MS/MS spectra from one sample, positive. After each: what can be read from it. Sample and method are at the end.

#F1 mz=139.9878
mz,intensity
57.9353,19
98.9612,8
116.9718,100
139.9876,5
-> Likely inorganic or metal-containing ion. Elutes at 666 s.

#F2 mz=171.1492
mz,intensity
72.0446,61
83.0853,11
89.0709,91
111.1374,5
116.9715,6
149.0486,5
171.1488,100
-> Likely formula C9H18N2O ([M+H]+, ion C9H19N2O+). Elutes at 669 s.
Fragment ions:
72.0446 C3H6NO+
83.0853 C6H11+
89.0709 C3H9N2O+
171.1488 C9H19N2O+ (precursor)
Chance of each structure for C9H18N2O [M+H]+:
23% 3-Cyclohexyl-1,1-dimethylurea, CN(C)C(=O)NC1CCCCC1
77% other

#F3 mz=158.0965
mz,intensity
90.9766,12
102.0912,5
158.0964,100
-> Likely inorganic or metal-containing ion. A better scan would help confirm this. Elutes at 684 s.

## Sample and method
Organism: Mus musculus
MS platform: Q Exactive
Preparation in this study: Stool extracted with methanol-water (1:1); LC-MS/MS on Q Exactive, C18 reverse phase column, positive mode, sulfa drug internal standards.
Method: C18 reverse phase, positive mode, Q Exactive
Latitude and longitude as deposited: 42.06 N, 87.67 W
Extract: methanol-water (1:1)
Material: stool
Treatment: MV
Strain: C57BL/6N
Time: post stress
Sleep: sleep deprivation
Dataset: ONR Primary - Stool
Keywords: sleep, GNPS, ONR, Stool, Metabolomics
